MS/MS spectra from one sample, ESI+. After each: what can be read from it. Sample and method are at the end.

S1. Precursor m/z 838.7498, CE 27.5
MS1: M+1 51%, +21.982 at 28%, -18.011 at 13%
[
67.0550 0.31 C5H7+
69.0707 0.29 C5H9+
71.0863 0.26 C5H11+
81.0706 0.60 C6H9+
83.0862 0.37 C6H11+
95.0861 0.73 C7H11+
97.1017 0.27 C7H13+
109.1017 0.42 C8H13+
121.1016 0.34
135.1171 0.30
521.4576 0.40 C33H61O4+
523.4728 0.39 C33H63O4+
547.4730 0.75
549.4886 1.00 C35H65O4+
]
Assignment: Tentative composition C51H100NO7+. Eluted at 16.0 min.

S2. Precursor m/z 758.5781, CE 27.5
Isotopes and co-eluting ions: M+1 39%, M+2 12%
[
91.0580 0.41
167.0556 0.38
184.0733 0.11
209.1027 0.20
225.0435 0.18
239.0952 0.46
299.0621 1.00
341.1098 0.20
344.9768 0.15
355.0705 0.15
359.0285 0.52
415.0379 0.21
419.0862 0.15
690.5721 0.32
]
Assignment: Reads as siloxane background ion. Estimated probability 0.95. Eluted at 16.1 min.

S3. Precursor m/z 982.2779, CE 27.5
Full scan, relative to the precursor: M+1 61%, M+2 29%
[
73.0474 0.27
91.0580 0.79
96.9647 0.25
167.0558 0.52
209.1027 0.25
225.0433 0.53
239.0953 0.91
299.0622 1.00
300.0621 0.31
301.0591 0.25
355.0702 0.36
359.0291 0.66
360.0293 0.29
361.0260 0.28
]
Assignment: Reads as siloxane background ion. Estimated probability 0.95. Eluted at 16.1 min.

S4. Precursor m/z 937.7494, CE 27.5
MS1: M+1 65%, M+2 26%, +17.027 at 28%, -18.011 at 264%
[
81.0706 0.06 C6H9+
95.0861 0.06 C7H11+
247.1309 0.11 C13H20NaO3+
317.2088 0.07
335.2198 0.16 C18H32NaO4+
487.3770 0.07 C29H52NaO4+
567.4030 0.19 C34H56NaO5+
603.5355 0.07
625.5171 0.08
637.4806 0.10
655.4917 0.21 C39H68NaO6+
849.6589 1.00 C52H90NaO7+ (loss of C5H12O)
919.7359 0.17
937.7476 0.33 C57H102NaO8+ precursor
]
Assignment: Tentative composition C57H102NaO8+. Eluted at 16.2 min.

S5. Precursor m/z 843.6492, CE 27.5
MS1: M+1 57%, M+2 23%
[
67.0550 0.17 C5H7+
81.0706 0.25 C6H9+
83.0862 0.20 C6H11+
95.0861 0.27 C7H11+
109.1016 0.17 C8H13+
121.1016 0.18
295.2251 0.17 C16H32NaO3+
321.2405 0.27 C18H34NaO3+
541.4240 0.19 C33H58NaO4+
561.4493 0.20
587.4641 0.52
589.4233 0.19
615.4947 0.31
843.6392 1.00
]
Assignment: Tentative composition C53H88NaO6+. Estimated probability 0.66. Eluted at 16.2 min.

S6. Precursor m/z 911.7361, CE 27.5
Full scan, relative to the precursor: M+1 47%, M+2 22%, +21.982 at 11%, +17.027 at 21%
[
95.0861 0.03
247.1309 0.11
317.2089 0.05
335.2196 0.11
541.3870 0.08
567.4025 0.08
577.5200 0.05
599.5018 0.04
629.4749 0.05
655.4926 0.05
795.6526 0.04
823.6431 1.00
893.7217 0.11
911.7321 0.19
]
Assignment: Tentative composition C55H100NaO8+. Eluted at 16.2 min.

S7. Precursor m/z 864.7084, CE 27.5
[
67.0550 0.51 C5H7+
69.0707 0.38 C5H9+
81.0706 0.85 C6H9+
83.0862 0.52 C6H11+
95.0861 1.00 C7H11+
97.1017 0.38 C7H13+
109.1016 0.61 C8H13+
121.1015 0.55
123.1172 0.35
135.1171 0.42
547.4731 0.32 C35H63O4+
549.4885 0.62 C35H65O4+
573.4886 0.43 C37H65O4+
575.5042 0.51 C37H67O4+
]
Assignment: Tentative composition C55H94NO6+. The spectrum may be mixed. Eluted at 16.3 min.

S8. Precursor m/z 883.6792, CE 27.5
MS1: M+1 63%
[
67.0551 0.36 C5H7+
69.0707 0.28 C5H9+
71.0863 0.20 C5H11+
81.0706 0.38 C6H9+
83.0863 0.41 C6H11+
95.0861 0.51 C7H11+
97.1017 0.25 C7H13+
109.1015 0.27 C8H13+
121.1015 0.34
123.1171 0.26
135.1170 0.23
164.9209 1.00
321.2405 0.19
601.4756 0.40
]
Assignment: The ion is C53H96KO7+. Class: Glycerolipids. This ion alone may not settle the call. Estimated probability 0.92. Eluted at 16.3 min.

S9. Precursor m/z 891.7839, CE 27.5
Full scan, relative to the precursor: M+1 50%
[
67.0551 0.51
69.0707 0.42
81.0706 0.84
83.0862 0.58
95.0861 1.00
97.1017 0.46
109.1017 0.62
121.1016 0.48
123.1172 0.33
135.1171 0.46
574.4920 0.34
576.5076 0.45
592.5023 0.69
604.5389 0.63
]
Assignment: Tentative composition C55H104NO7+. Eluted at 16.3 min.

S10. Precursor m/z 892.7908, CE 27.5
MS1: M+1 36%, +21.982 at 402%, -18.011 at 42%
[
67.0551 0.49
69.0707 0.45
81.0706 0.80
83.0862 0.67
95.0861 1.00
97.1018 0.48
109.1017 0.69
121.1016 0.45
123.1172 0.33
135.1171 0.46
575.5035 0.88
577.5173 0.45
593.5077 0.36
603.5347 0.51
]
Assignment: Tentative composition C55H104NO7+. The selected precursor is its M+2 isotope peak. Estimated probability 0.73. Eluted at 16.3 min.

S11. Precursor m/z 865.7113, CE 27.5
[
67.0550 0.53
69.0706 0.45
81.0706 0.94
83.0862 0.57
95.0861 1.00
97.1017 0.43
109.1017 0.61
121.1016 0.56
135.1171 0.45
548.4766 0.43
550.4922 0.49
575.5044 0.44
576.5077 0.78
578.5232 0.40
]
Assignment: Tentative composition C55H94NO6+. The spectrum may be mixed. Eluted at 16.3 min.

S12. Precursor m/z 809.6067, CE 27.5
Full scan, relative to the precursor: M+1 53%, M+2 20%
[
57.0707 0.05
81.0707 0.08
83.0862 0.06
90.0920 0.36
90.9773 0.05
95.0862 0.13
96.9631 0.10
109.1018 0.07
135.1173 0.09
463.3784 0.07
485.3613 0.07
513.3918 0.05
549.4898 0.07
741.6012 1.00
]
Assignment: The ion is C49H86KO6+. This ion alone may not settle the call. Eluted at 16.4 min.

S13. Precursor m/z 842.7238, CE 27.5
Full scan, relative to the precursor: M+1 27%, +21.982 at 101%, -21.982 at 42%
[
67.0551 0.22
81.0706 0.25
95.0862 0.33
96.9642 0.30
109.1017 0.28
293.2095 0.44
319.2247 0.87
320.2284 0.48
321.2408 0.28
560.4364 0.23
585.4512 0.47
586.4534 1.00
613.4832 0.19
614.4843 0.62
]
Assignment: Small ions: 109.1017 C8H13+, 95.0862 C7H11+, 81.0706 C6H9+, 67.0551 C5H7+. Eluted at 16.5 min.

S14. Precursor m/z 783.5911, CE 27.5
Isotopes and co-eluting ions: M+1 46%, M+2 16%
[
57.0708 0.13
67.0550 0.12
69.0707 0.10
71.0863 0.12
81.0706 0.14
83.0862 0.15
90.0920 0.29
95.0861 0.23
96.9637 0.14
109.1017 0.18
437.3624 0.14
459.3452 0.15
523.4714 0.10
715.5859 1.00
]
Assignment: Tentative composition C47H84KO6+. This ion alone may not settle the call. Eluted at 16.5 min.

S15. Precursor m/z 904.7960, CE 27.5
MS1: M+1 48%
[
67.0551 0.49 C5H7+
69.0707 0.44 C5H9+
81.0706 0.87 C6H9+
83.0863 0.58 C6H11+
95.0862 1.00 C7H11+
97.1018 0.52 C7H13+
109.1017 0.65 C8H13+
121.1016 0.46
123.1173 0.34
135.1171 0.51
575.5045 0.35 C37H67O4+
587.5045 0.62 C38H67O4+
603.5356 0.37 C39H71O4+
605.5496 0.58
]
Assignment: Tentative composition C56H106NO7+. Estimated probability 0.67. Eluted at 16.5 min.

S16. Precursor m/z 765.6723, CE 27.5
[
57.0708 0.55 C4H9+
67.0551 0.78 C5H7+
71.0863 0.55 C5H11+
81.0706 0.91 C6H9+
83.0862 0.55 C6H11+
95.0862 1.00 C7H11+
109.1017 0.56 C8H13+
135.1171 0.90
136.1205 0.55
467.4011 0.56
491.4014 0.65
492.4050 0.48
577.5118 0.40
578.5146 0.54
]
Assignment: Tentative composition C46H89N2O6+. This ion alone may not settle the call. Estimated probability 0.90. Eluted at 16.6 min.

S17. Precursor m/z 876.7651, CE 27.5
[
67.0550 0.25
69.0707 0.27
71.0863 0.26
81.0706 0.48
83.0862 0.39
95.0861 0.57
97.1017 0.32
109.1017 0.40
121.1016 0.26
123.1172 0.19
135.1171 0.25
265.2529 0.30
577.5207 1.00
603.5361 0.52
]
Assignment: Small ions: 109.1017 C8H13+, 97.1017 C7H13+, 95.0861 C7H11+, 83.0862 C6H11+, 81.0706 C6H9+, 71.0863 C5H11+, 69.0707 C5H9+, 67.0550 C5H7+. The spectrum may be mixed. Eluted at 16.7 min.

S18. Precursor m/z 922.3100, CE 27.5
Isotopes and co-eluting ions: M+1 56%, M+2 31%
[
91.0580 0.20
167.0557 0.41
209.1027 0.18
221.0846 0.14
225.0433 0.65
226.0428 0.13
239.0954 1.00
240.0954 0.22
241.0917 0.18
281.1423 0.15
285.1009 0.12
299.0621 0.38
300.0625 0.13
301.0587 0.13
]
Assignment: Reads as siloxane background ion. Estimated probability 0.95. Eluted at 16.7 min.

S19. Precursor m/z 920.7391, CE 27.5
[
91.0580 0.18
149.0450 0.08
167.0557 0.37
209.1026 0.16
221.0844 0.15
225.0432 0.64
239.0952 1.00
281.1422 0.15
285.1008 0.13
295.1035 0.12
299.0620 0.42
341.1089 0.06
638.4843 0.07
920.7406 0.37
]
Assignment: Tentative composition C57H100NaO7+. The selected precursor is its M+1 isotope peak. The spectrum may be mixed. Eluted at 16.7 min.

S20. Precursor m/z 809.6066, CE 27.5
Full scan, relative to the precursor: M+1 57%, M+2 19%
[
57.0708 0.46 C4H9+
67.0551 0.48 C5H7+
69.0707 0.53 C5H9+
71.0864 0.39 C5H11+
81.0706 1.00 C6H9+
83.0862 0.62 C6H11+
95.0862 0.94 C7H11+
96.9648 0.51
97.1019 0.57 C7H13+
109.1018 0.74 C8H13+
111.1174 0.36 C8H15+
121.1016 0.52
506.4316 0.33
741.6016 0.80
]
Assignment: Tentative composition C49H86KO6+. Eluted at 16.8 min.

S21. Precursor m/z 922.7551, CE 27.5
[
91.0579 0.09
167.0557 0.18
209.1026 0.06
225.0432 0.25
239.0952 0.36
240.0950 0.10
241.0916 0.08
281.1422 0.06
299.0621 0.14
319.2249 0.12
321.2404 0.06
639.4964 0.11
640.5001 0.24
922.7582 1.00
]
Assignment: Tentative composition C57H102NaO7+. The selected precursor is its M+1 isotope peak. The spectrum may be mixed. Eluted at 16.8 min.

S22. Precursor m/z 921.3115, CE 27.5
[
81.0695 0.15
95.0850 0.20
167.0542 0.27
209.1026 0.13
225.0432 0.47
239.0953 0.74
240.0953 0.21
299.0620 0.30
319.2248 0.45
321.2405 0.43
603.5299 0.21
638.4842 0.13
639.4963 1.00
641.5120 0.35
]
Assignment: Reads as siloxane background ion. A better scan would help confirm this. Estimated probability 0.93. The spectrum may be mixed. Eluted at 16.9 min.

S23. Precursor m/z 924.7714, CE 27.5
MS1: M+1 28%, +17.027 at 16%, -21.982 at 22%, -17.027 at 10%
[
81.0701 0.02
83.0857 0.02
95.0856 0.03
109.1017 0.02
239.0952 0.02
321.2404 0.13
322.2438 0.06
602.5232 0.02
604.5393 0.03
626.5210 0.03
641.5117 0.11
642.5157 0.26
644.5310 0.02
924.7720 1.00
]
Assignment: Tentative composition C57H104NaO7+. The selected precursor is its M+1 isotope peak. Eluted at 16.9 min.

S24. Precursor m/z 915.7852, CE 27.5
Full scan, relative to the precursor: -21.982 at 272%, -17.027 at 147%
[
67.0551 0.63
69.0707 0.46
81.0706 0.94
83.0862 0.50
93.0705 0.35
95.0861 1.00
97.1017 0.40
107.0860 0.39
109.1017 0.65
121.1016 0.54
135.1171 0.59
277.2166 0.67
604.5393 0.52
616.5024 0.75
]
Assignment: Tentative composition C57H104NO7+. Eluted at 16.9 min.

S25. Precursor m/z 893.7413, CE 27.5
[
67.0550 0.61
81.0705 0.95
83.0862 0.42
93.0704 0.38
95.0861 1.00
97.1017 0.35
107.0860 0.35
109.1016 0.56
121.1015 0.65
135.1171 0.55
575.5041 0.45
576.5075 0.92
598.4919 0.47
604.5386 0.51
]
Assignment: Tentative composition C57H98NO6+. The spectrum may be mixed. Eluted at 17.0 min.

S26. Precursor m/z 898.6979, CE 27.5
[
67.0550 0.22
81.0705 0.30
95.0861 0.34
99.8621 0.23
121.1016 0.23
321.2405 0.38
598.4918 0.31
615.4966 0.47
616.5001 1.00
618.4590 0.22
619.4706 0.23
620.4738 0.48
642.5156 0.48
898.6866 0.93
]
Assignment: Tentative composition C57H94NaO6+. The spectrum may be mixed. Eluted at 17.0 min.

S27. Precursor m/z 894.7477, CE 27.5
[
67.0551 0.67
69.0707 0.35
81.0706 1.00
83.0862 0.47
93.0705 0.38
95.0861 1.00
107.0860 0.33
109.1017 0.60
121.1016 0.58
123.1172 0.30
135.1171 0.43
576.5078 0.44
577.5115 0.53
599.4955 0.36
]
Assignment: The ion is C57H98NO6+. The selected precursor is its M+2 isotope peak. Estimated probability 0.95. The spectrum may be mixed. Eluted at 17.0 min.

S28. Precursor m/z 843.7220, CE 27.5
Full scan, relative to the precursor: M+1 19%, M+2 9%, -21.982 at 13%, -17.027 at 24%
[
67.0551 0.66 C5H7+
69.0707 0.47 C5H9+
81.0706 0.87 C6H9+
83.0863 0.45 C6H11+
95.0861 1.00 C7H11+
97.1018 0.32 C7H13+
107.0860 0.29 C8H11+
109.1017 0.73 C8H13+
121.1016 0.58
123.1172 0.36
135.1171 0.43
321.2404 0.69 C15H33N2O5+
546.4607 0.56
587.4650 0.72
]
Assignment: Tentative composition C52H95N2O6+. This ion alone may not settle the call. Estimated probability 0.86. Eluted at 17.0 min.

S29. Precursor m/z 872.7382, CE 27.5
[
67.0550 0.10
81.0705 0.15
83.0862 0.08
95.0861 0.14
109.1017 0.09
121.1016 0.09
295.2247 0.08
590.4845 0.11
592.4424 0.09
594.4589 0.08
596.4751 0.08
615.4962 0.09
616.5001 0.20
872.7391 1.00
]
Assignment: Tentative composition C53H100NaO7+. The selected precursor is its M+1 isotope peak. The spectrum may be mixed. Eluted at 17.1 min.

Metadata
Organism: Homo sapiens
Acquired on: Thermo Q Exactive Orbitrap
Clinical group: healthy
Extract: hexane phase (neutral lipids)
Material: adipose tissue
Sample metadata: extraction phase: HEX; chromatography: Reversed phase; Thermo Accucore C18 (150 x 2.1mm,2.6um); sample source: Gluteal WAT
Dataset: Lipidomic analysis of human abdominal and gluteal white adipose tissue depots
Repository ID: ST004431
